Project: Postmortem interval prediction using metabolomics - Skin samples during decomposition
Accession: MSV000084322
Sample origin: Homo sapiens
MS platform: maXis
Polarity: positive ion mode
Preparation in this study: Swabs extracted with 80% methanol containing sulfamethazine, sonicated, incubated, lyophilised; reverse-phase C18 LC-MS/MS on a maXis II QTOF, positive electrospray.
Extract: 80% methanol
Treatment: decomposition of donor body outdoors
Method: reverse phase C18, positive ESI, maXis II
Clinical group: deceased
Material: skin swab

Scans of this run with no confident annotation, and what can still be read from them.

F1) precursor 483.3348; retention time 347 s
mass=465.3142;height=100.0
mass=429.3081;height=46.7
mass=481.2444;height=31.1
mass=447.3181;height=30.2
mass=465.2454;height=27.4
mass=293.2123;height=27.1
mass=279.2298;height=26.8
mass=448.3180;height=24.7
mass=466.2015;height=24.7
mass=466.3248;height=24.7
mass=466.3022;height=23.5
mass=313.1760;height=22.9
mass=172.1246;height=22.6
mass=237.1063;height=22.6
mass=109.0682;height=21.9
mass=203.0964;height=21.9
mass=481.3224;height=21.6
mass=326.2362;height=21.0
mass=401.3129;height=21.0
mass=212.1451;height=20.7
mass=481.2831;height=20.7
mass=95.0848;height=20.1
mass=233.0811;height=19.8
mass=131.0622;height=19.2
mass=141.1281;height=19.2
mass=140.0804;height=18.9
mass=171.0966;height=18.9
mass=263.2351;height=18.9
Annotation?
Neutral losses: 2 H2O to 447.3181, 3 H2O to 429.3081.

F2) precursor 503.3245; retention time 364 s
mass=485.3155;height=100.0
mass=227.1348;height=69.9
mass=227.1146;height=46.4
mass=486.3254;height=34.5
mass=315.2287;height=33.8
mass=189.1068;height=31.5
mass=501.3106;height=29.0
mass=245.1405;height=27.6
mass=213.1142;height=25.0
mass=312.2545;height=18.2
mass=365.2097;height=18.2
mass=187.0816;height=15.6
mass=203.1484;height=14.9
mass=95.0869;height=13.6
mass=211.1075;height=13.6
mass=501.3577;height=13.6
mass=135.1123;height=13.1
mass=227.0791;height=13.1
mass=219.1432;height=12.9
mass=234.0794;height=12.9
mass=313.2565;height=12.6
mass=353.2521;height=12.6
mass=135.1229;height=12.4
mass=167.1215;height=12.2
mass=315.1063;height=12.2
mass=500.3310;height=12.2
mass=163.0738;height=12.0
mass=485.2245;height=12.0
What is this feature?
Neutral losses: H2O to 485.3155. Low-mass fragments fit 95.0869 C7H11+.

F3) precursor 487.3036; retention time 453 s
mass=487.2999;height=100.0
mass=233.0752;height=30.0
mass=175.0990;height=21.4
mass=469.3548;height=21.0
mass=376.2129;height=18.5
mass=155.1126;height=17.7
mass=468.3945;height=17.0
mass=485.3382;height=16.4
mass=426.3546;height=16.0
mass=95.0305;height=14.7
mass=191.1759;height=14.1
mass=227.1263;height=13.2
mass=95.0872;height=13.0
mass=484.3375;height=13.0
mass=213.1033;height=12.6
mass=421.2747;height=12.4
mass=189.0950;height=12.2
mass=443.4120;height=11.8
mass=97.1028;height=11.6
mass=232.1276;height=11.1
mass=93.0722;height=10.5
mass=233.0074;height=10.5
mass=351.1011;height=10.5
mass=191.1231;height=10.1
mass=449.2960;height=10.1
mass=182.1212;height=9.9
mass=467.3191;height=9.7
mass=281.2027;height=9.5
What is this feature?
Low-mass fragments fit 97.1028 C7H13+, 95.0872 C7H11+.

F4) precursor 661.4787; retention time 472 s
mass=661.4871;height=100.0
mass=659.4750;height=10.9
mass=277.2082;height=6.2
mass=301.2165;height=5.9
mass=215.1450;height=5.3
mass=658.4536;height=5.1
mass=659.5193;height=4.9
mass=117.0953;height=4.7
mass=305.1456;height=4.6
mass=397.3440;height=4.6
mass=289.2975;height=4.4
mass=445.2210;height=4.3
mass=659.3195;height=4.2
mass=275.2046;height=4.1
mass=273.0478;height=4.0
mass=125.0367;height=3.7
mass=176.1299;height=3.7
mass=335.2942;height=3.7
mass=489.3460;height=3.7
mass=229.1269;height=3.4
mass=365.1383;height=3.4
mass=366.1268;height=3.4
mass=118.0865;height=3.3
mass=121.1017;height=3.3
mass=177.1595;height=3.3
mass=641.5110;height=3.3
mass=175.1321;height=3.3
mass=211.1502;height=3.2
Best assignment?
Low-mass fragments fit 121.1017 C9H13+, 118.0865 C5H12NO2+.

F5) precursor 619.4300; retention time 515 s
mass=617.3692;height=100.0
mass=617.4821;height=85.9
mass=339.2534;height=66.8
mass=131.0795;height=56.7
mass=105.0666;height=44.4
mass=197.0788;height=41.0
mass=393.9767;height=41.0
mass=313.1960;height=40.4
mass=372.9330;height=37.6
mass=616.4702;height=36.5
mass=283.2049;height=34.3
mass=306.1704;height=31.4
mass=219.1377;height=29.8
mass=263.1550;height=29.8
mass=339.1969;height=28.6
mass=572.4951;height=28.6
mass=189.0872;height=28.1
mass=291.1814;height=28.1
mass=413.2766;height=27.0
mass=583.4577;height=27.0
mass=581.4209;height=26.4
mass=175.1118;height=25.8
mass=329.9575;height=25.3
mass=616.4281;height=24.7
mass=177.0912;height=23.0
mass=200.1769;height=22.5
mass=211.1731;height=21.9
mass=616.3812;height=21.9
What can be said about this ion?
Best ion formula, uncertain: C33H64O8P+. Another ion of the same compound would help confirm this.
